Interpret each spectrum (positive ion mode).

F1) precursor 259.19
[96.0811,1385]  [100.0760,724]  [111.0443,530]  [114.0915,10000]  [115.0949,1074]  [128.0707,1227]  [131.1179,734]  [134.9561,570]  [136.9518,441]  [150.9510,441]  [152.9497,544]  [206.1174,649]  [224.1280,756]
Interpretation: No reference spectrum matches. No confident formula. By mass alone: 96.0811 C6H10N+. tR 1.0 min.

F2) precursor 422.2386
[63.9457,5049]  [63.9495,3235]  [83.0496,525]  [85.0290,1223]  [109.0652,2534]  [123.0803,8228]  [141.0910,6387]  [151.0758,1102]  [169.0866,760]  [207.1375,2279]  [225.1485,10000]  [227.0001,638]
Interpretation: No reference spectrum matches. No confident formula. By mass alone: 169.0866 C9H13O3+, 151.0758 C9H11O2+, 141.0910 C8H13O2+, 123.0803 C8H11O+, 109.0652 C7H9O+, 85.0290 C4H5O2+, 83.0496 C5H7O+. tR 1.5 min.

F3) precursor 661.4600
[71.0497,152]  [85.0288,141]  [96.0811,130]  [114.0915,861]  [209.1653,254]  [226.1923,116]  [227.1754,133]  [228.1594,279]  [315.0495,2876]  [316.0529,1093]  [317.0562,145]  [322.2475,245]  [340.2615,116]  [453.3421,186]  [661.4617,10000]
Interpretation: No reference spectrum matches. No confident formula. By mass alone: 114.0915 C6H12NO+, 71.0497 C4H7O+. tR 2.2 min.

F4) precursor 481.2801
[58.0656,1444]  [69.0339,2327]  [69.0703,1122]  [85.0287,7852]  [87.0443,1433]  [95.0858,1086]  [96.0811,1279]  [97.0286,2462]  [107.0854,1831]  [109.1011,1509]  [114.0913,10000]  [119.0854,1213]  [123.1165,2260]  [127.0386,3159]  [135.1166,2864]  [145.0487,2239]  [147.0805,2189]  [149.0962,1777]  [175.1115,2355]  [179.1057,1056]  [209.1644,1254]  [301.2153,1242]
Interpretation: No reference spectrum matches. No confident formula. By mass alone: 149.0962 C10H13O+, 135.1166 C10H15+, 127.0386 C6H7O3+, 123.1165 C9H15+, 119.0854 C9H11+, 114.0913 C6H12NO+, 109.1011 C8H13+, 107.0854 C8H11+, 97.0286 C5H5O2+, 96.0811 C6H10N+, 95.0858 C7H11+, 87.0443 C4H7O2+, 85.0287 C4H5O2+, 69.0703 C5H9+, 69.0339 C4H5O+, 58.0656 C3H8N+. tR 2.8 min.

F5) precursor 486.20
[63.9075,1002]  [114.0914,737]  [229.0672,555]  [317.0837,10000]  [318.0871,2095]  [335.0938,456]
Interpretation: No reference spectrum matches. No confident formula. By mass alone: 114.0914 C6H12NO+. tR 3.0 min.

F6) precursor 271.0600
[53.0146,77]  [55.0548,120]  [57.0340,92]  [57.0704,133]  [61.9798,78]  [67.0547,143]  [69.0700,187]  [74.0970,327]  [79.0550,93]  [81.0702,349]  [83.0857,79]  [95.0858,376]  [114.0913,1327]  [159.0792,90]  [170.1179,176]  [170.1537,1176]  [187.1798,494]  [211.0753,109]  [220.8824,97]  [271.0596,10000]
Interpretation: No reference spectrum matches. No confident formula. By mass alone: 114.0913 C6H12NO+, 74.0970 C4H12N+, 69.0700 C5H9+, 67.0547 C5H7+, 57.0704 C4H9+, 57.0340 C3H5O+, 55.0548 C4H7+. tR 3.2 min.

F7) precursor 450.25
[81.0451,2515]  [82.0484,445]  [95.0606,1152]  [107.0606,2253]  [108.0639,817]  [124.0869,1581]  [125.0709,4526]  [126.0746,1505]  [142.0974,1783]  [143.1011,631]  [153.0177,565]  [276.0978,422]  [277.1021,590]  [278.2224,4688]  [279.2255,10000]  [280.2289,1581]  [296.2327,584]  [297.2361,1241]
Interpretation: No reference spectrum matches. No confident formula. By mass alone: 142.0974 C6H12N3O+, 125.0709 C6H9N2O+, 124.0869 C6H10N3+, 107.0606 C6H7N2+, 95.0606 C5H7N2+, 81.0451 C4H5N2+. tR 3.3 min.

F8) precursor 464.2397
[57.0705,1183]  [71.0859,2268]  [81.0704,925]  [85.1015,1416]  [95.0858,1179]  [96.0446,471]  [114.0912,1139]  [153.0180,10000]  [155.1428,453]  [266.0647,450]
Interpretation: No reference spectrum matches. No confident formula. By mass alone: 114.0912 C6H12NO+, 95.0858 C7H11+, 85.1015 C6H13+, 81.0704 C6H9+, 71.0859 C5H11+, 57.0705 C4H9+. tR 3.4 min.

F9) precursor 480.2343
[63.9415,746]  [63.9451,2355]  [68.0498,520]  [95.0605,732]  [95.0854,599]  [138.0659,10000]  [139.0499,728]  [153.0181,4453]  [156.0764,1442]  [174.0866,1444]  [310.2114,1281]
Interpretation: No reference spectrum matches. No confident formula. By mass alone: 156.0764 C6H10N3O2+, 139.0499 C6H7N2O2+, 138.0659 C6H8N3O+, 95.0854 C7H11+, 95.0605 C5H7N2+, 68.0498 C4H6N+. tR 3.4 min.

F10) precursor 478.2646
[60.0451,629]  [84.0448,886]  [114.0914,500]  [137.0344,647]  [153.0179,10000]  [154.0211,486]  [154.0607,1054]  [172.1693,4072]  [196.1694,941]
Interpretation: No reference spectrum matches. No confident formula. By mass alone: 137.0344 C6H5N2O2+, 84.0448 C4H6NO+. tR 3.5 min.

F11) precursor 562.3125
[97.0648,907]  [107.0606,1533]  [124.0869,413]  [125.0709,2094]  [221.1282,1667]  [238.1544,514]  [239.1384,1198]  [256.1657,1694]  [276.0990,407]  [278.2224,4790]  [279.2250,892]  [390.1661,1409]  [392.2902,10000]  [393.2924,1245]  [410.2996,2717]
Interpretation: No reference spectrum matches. No confident formula. By mass alone: 125.0709 C6H9N2O+, 107.0606 C6H7N2+, 97.0648 C6H9O+. tR 3.5 min.

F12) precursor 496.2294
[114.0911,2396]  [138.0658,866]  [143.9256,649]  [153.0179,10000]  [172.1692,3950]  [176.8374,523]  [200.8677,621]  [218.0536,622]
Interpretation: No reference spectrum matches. No confident formula. By mass alone: 138.0658 C6H8N3O+, 114.0911 C6H12NO+. tR 3.5 min.

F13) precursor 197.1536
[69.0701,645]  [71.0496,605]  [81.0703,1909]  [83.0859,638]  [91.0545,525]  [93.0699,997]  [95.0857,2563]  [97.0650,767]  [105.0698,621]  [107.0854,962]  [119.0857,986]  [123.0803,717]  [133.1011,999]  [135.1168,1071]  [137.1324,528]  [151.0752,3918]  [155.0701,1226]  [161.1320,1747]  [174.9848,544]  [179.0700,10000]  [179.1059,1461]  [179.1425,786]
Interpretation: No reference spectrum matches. No confident formula. By mass alone: 137.1324 C10H17+, 135.1168 C10H15+, 123.0803 C8H11O+, 107.0854 C8H11+, 97.0650 C6H9O+, 95.0857 C7H11+, 93.0699 C7H9+, 83.0859 C6H11+, 81.0703 C6H9+, 71.0496 C4H7O+, 69.0701 C5H9+. tR 3.6 min.

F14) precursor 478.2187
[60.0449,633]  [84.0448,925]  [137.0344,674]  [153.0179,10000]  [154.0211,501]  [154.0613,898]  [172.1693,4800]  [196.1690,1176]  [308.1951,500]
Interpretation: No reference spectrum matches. No confident formula. By mass alone: 154.0613 C6H8N3O2+, 84.0448 C4H6NO+, 60.0449 C2H6NO+. tR 3.6 min.

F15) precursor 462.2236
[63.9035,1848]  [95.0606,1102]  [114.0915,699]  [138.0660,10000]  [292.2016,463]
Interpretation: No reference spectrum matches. No confident formula. By mass alone: 138.0660 C6H8N3O+, 114.0915 C6H12NO+, 95.0606 C5H7N2+. tR 3.8 min.

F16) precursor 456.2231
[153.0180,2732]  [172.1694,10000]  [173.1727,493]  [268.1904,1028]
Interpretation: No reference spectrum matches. No confident formula. By mass alone: 172.1694 C10H22NO+. tR 3.8 min.

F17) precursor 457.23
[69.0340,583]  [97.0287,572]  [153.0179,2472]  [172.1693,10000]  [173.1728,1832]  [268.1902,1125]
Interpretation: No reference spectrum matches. No confident formula. By mass alone: 97.0287 C5H5O2+, 69.0340 C4H5O+. tR 3.8 min.

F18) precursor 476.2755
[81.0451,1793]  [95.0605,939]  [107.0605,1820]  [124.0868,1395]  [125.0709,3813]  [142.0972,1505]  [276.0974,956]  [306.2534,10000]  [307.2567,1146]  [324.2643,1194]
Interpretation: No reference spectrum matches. No confident formula. By mass alone: 142.0972 C6H12N3O+, 125.0709 C6H9N2O+, 124.0868 C6H10N3+, 107.0605 C6H7N2+, 95.0605 C5H7N2+, 81.0451 C4H5N2+. tR 4.0 min.

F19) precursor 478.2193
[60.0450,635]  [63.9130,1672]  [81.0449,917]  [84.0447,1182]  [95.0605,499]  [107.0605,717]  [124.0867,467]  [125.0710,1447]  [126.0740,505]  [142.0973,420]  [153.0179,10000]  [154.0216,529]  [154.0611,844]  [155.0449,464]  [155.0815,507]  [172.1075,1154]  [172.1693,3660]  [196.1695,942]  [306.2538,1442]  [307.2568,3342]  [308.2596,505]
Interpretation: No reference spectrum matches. No confident formula. By mass alone: 155.0815 C7H11N2O2+, 154.0611 C6H8N3O2+, 125.0710 C6H9N2O+, 107.0605 C6H7N2+, 84.0447 C4H6NO+, 81.0449 C4H5N2+, 60.0450 C2H6NO+. tR 4.0 min.

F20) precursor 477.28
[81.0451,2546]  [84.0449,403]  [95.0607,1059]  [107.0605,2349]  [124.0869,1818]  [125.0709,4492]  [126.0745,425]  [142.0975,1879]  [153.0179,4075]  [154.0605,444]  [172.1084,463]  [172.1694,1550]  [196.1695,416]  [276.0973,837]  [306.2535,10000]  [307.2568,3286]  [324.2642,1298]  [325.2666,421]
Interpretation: Best ion formula, uncertain: C25H38N3O6+. The selected precursor is its M+1 isotope peak. (p = 0.55). tR 4.0 min.

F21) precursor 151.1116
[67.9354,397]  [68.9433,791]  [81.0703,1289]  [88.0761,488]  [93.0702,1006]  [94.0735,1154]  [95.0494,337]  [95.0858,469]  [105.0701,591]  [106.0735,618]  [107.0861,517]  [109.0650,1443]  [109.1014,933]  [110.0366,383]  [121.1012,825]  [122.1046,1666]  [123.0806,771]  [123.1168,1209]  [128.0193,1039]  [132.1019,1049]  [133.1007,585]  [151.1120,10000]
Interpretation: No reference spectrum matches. No confident formula. By mass alone: 123.1168 C9H15+, 123.0806 C8H11O+, 109.1014 C8H13+, 109.0650 C7H9O+, 107.0861 C8H11+, 105.0701 C8H9+, 95.0858 C7H11+, 95.0494 C6H7O+, 93.0702 C7H9+, 81.0703 C6H9+. tR 4.0 min.

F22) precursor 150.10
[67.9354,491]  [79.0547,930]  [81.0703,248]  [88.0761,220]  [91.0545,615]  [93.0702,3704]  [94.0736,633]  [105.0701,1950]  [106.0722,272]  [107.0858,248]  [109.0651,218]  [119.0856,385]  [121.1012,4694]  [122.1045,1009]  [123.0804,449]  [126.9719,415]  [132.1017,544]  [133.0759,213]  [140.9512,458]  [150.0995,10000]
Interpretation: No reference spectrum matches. No confident formula. By mass alone: 81.0703 C6H9+. tR 4.0 min.

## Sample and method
Sample origin: Euphorbiaceae
Mass spectrometer: Q-Exactive Plus
Preparation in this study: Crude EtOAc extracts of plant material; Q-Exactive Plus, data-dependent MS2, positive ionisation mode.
Material: plant crude extract
Extract: ethyl acetate
Method: Q-Exactive Plus, ddMS2, positive mode
Setting: New Caledonia
Project: New Caledonian Euphorbiaceae part1
MassIVE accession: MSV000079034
